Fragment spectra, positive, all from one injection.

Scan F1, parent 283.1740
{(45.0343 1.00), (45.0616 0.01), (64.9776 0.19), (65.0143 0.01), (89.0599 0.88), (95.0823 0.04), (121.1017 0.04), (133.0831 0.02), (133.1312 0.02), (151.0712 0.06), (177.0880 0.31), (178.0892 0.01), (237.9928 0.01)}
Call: Small ions: 89.0599 C4H9O2+, 45.0343 C2H5O+. Often a marker: 89.0599 (polyethylene glycol unit); isomers are possible. No formula scored well. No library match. It comes off at 1727 s.

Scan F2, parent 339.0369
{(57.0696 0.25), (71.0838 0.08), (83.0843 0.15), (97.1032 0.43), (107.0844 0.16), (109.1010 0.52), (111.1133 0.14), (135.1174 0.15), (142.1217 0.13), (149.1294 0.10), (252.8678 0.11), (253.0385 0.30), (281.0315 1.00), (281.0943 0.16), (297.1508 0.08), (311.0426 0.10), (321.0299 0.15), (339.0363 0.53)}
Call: Small ions: 135.1174 C10H15+, 109.1010 C8H13+, 57.0696 C4H9+. No formula scored well. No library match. It comes off at 1733 s.

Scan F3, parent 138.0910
{(43.0180 0.14) [C2H3O+], (67.0552 0.19), (67.0828 0.01), (77.0377 0.04) [C6H5+], (79.0535 0.10) [C6H7+], (80.0637 0.07), (94.0617 0.06), (95.0727 0.16), (95.1017 0.01), (96.0555 0.04), (96.0792 0.04), (106.0667 0.04), (111.0269 0.01), (121.0888 0.48) [C8H11N+•], (121.8658 0.03), (122.0936 0.01), (138.0915 1.00) [C8H12NO+ (precursor)]}
Call: Ion formula probably C8H12NO+. The call may need more than this one scan. Confidence 0.83. It comes off at 1734 s.
Candidates, with the chance of each: 2,4,6-Trimethylpyridine 1-oxide, Cc1cc(C)[n+]([O-])c(C)c1 as [M+H]+ 0.12; 1-hydroxy-3,4,5-trimethylpyridin-1-ium, Cc1c[n+](O)cc(C)c1C as [M]+ 0.06; 1-hydroxy-2,3,4-trimethylpyridin-1-ium, Cc1cc[n+](O)c(C)c1C as [M]+ 0.06; 1-hydroxy-2,3,6-trimethylpyridin-1-ium, Cc1ccc(C)[n+](O)c1C as [M]+ 0.06; 2,4,5-trimethyl-1-oxidopyridin-1-ium, Cc1cc(C)[n+]([O-])cc1C as [M+H]+ 0.03; something else 0.67

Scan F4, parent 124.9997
{(42.0339 0.09), (43.0174 0.02), (45.0341 0.81) [C2H5O+], (62.9635 0.06), (80.9736 0.63) [H2O3P+], (84.0441 0.08), (98.9839 1.00) [H4O4P+], (124.9993 0.18) [C2H6O4P+ (precursor)]}
Call: Ion C2H6O4P+, likely [M+H]+ of C2H5O4P; structure open. Confidence 0.74. It comes off at 1749 s.
Candidates, with the chance of each: O=P1(O)OCCO1 as [M+H]+ 0.39; 2-Hydroxyethyl phosphate, O=P(O)(O)OCCO as [M+H-H2O]+ 0.08; something else 0.53

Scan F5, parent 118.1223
{(44.0503 0.22) [C2H6N+], (45.0344 0.14) [C2H5O+], (46.0658 0.02), (58.0655 0.92) [C3H8N+], (59.0733 1.00), (72.0806 0.16) [C4H10N+], (74.0966 0.11) [C4H12N+], (88.0745 0.01), (100.1118 0.11) [C6H14N+], (118.1215 0.05) [C6H16NO+ (precursor)]}
Call: Likely N,N-Diethylethanolamine, CCN(CC)CCO (C6H15NO, [M+H]+). Likely class: Organonitrogen compounds. Confidence 0.80. It comes off at 1755 s.
Candidates for C6H15NO [M+H]+, with the chance of each: N,N-Diethylethanolamine, CCN(CC)CCO 0.80; something else 0.20

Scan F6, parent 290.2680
{(41.0396 0.07), (44.0499 0.07) [C2H6N+], (56.0492 0.19) [C3H6N+], (58.0633 0.05), (60.0441 0.11) [C2H6NO+], (74.0587 0.11), (85.1017 0.18) [C6H13+], (86.0620 0.04), (88.0737 0.12), (100.1075 0.12), (122.0811 0.43) [C4H12NO3+], (137.0609 0.09), (172.9488 0.01), (190.0984 0.16), (242.2459 0.38) [C15H32NO+], (272.2547 0.10), (273.0983 0.04), (290.2687 1.00) [C16H36NO3+ (precursor)]}
Call: Ion formula probably C16H36NO3+. Confidence 0.82. It comes off at 1756 s.

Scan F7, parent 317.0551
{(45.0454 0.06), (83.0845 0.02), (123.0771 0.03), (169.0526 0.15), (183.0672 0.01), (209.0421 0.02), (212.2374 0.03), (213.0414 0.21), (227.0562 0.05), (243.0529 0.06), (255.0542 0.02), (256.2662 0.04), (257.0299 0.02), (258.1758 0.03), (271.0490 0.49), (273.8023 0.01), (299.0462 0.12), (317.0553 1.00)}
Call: Precursor loses H2O to 299.0462, CH2O2 to 271.0490. Formula candidates: C13H14N2NaO4S+ (74% of fragment height). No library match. It comes off at 1761 s.

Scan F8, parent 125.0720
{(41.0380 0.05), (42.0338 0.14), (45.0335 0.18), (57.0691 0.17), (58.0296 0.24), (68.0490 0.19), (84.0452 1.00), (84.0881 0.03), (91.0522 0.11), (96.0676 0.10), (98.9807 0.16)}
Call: Small ions: 84.0452 C4H6NO+, 68.0490 C4H6N+, 58.0296 C2H4NO+, 57.0691 C4H9+, 45.0335 C2H5O+, 42.0338 C2H4N+, 41.0380 C3H5+. Often a marker: 84.0452 (glutamate or glutamine fragment); isomers are possible. No formula scored well. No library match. It comes off at 1774 s.

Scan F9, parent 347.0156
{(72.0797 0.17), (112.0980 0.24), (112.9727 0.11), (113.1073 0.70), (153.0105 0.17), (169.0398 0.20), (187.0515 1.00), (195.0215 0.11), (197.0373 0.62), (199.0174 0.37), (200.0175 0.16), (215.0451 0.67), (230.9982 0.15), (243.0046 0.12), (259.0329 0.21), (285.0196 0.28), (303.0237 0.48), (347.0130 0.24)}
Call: Small ions: 113.1073 C6H13N2+, 72.0797 C4H10N+. No formula scored well. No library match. It comes off at 1776 s.

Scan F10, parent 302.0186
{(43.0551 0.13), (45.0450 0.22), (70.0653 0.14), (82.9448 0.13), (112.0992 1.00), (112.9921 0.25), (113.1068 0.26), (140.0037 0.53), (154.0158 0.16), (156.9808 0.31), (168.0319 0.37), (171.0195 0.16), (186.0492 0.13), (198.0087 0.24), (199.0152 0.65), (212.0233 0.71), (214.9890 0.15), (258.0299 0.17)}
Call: Precursor loses CO2 to 258.0299. Small ions: 70.0653 C4H8N+, 43.0551 C3H7+. No formula scored well. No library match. It comes off at 1781 s.

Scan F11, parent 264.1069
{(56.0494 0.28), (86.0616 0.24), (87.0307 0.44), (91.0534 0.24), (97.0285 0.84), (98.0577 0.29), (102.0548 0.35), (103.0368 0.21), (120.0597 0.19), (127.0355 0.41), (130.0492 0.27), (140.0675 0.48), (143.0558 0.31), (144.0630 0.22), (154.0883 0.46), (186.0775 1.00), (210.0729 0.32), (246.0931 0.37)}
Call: Ion formula probably C10H18NO7+. It comes off at 1783 s.

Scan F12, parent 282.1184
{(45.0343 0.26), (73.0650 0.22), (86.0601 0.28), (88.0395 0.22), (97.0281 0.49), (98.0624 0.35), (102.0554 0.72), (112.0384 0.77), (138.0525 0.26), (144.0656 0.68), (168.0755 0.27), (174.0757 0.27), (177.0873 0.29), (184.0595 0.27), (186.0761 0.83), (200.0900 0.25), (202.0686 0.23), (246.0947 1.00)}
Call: Precursor loses C6H12O6 to 102.0554. Small ions: 144.0656 C6H10NO3+, 112.0384 C5H6NO2+, 102.0554 C4H8NO2+, 88.0395 C3H6NO2+, 86.0601 C4H8NO+, 73.0650 C4H9O+, 45.0343 C2H5O+. No formula scored well. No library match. It comes off at 1785 s.

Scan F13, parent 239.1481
{(45.0341 1.00) [C2H5O+], (64.9265 0.03), (81.0691 0.07) [C6H9+], (83.0457 0.01), (89.0590 0.22) [C4H9O2+], (123.0776 0.02), (133.0852 0.10) [C6H13O3+], (185.0553 0.05), (209.0892 0.02)}
Call: [M+H]+ of C10H22O6; best candidate, uncertain: pentaethylene glycol, OCCOCCOCCOCCOCCO. Likely class: Organooxygen compounds. Confidence 0.65. It comes off at 1786 s.
Candidates for C10H22O6 [M+H]+, with the chance of each: pentaethylene glycol, OCCOCCOCCOCCOCCO 0.65; something else 0.35

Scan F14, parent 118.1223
{(44.0505 0.23), (45.0338 0.07) [C2H5O+], (46.0654 0.02), (58.0655 0.80) [C3H8N+], (59.0736 1.00), (72.0810 0.15) [C4H10N+], (74.0973 0.09) [C4H12N+], (86.0962 0.01), (100.1127 0.06) [C6H14N+], (118.1233 0.05) [C6H16NO+ (precursor)]}
Call: Likely N,N-Diethylethanolamine, CCN(CC)CCO (C6H15NO, [M+H]+). Confidence 0.80. It comes off at 1789 s.
Candidates for C6H15NO [M+H]+, with the chance of each: N,N-Diethylethanolamine, CCN(CC)CCO 0.80; something else 0.20

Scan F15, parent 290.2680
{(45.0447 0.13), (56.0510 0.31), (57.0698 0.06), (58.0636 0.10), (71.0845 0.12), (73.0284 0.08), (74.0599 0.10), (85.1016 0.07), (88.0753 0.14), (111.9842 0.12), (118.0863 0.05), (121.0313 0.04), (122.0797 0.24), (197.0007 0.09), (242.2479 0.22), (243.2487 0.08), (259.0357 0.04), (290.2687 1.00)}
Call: Ion formula probably C16H36NO3+. The call may need more than this one scan. It comes off at 1792 s.

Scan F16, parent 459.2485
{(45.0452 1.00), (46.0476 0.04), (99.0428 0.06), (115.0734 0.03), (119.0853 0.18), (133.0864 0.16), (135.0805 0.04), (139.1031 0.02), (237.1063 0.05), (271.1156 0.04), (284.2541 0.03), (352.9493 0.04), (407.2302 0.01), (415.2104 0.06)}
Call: Small ions: 133.0864 C6H13O3+, 119.0853 C9H11+. Often a marker: 133.0864 (polyethylene glycol unit); isomers are possible. No formula scored well. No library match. It comes off at 1794 s.

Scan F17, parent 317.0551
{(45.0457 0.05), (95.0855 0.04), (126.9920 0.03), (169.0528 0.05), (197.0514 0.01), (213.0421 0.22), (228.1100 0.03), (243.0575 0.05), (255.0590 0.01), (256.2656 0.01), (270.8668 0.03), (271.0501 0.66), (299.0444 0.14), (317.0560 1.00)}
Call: Precursor loses H2O to 299.0444, CH2O2 to 271.0501. Small ions: 95.0855 C7H11+. Formula candidates: C12H15Cl2N4O2+ (75% of fragment height). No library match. It comes off at 1795 s.

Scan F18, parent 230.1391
{(42.0353 0.08), (43.0540 0.01) [C3H7+], (57.0702 0.05) [C4H9+], (81.0689 0.10) [C6H9+], (82.0649 0.17) [C5H8N+], (82.0990 0.01), (85.1009 0.06) [C6H13+], (107.0629 0.24), (107.0934 0.02), (124.0863 0.26) [C6H10N3+], (126.0689 0.06), (128.9515 0.02), (148.0845 0.06), (149.0815 0.10) [C7H9N4+], (189.1110 0.12), (210.9589 0.06), (212.2273 0.06), (230.1389 1.00) [C12H16N5+ (precursor)]}
Call: Ion formula probably C12H16N5+. The call may need more than this one scan. Confidence 0.79. It comes off at 1800 s.

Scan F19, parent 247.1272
{(72.0815 0.67) [C4H10N+], (83.0841 0.04), (84.0446 1.00) [C4H6NO+], (87.0426 0.06), (110.0967 0.24) [C7H12N+], (124.0863 0.14), (127.0316 0.06), (130.0479 0.11), (156.0997 0.24), (163.0417 0.04), (229.1923 0.26), (230.0927 0.26)}
Call: Ion C10H19N2O5+, likely [M+H]+ of C10H18N2O5; structure open. Likely class: Carboxylic acids and derivatives. This scan alone may not settle the call. Confidence 0.92. It comes off at 1801 s.
Candidates for C10H18N2O5 [M+H]+, with the chance of each: gamma-glutamylvaline, CC(C)C(NC(=O)CCC(N)C(=O)O)C(=O)O 0.41; 2-amino-5-[[(1S)-1-carboxybutyl]amino]-5-oxopentanoic acid, CCCC(NC(=O)CCC(N)C(=O)O)C(=O)O 0.07; H-glu-val-oh, CC(C)C(NC(=O)C(N)CCC(=O)O)C(=O)O 0.04; something else 0.48

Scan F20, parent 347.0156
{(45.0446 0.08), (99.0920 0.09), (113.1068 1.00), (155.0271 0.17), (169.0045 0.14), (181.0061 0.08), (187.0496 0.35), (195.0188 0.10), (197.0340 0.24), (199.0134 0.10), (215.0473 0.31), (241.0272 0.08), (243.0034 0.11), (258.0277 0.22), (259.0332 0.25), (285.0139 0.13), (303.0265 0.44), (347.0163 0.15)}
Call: Precursor loses CO2 to 303.0265. Small ions: 113.1068 C6H13N2+, 99.0920 C5H11N2+. Formula candidates: C9H14N2NaO7P2+ (92% of fragment height). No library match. It comes off at 1809 s.

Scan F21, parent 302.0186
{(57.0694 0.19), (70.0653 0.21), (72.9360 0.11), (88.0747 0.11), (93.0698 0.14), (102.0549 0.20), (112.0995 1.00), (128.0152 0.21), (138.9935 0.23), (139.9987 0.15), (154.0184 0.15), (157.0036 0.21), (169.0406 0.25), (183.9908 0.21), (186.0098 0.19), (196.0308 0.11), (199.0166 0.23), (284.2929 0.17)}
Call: Small ions: 102.0549 C4H8NO2+, 93.0698 C7H9+, 88.0747 C4H10NO+, 70.0653 C4H8N+, 57.0694 C4H9+. Often a marker: 70.0653 (proline immonium); isomers are possible. No formula scored well. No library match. It comes off at 1814 s.

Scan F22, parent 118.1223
{(44.0500 0.25) [C2H6N+], (45.0348 0.05), (46.0643 0.01), (58.0656 0.86) [C3H8N+], (59.0733 1.00), (72.0813 0.13) [C4H10N+], (74.0970 0.10) [C4H12N+], (86.0967 0.03), (100.1121 0.16) [C6H14N+], (118.1228 0.08) [C6H16NO+ (precursor)]}
Call: Likely N,N-Diethylethanolamine, CCN(CC)CCO (C6H15NO, [M+H]+). Likely class: Organonitrogen compounds. Confidence 0.80. It comes off at 1821 s.
Candidates for C6H15NO [M+H]+, with the chance of each: N,N-Diethylethanolamine, CCN(CC)CCO 0.80; something else 0.20

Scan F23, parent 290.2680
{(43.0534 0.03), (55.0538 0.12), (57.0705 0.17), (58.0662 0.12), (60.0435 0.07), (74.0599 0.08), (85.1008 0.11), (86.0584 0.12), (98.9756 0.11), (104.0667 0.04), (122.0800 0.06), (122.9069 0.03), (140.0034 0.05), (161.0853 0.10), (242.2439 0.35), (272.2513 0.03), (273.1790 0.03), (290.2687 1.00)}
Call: Ion C16H36NO3+, likely [M+H]+ of C16H35NO3; structure open. It comes off at 1823 s.

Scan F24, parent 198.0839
{(55.0543 0.32) [C4H7+], (71.0857 0.57) [C5H11+], (89.0214 0.38), (100.1093 0.50), (153.0630 1.00) [C5H10N2NaO2+], (153.1392 0.57), (155.0818 0.14), (181.0535 0.37)}
Call: Ion C6H13N3NaO3+, likely [M+Na]+ of C6H13N3O3; structure open. Likely class: Carboxylic acids and derivatives. This scan alone may not settle the call. Confidence 0.77. It comes off at 1837 s.

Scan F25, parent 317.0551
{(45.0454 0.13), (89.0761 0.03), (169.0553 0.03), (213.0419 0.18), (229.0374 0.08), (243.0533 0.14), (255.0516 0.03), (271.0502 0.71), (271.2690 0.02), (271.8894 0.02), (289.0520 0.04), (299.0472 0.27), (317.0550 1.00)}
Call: Precursor loses CH2O2 to 271.0502. Formula candidates: C15H10FN2O5+ (88% of fragment height). Top candidate: [M+H]+ of C15H9FN2O5. Assuming C15H10FN2O5+: assigned ions: 299.0472 C15H8FN2O4+, 271.0502 C14H8FN2O3+. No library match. It comes off at 1839 s.

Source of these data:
Sample origin: Homo sapiens
Acquired on: 6545 Q-TOF LC/MS
Title: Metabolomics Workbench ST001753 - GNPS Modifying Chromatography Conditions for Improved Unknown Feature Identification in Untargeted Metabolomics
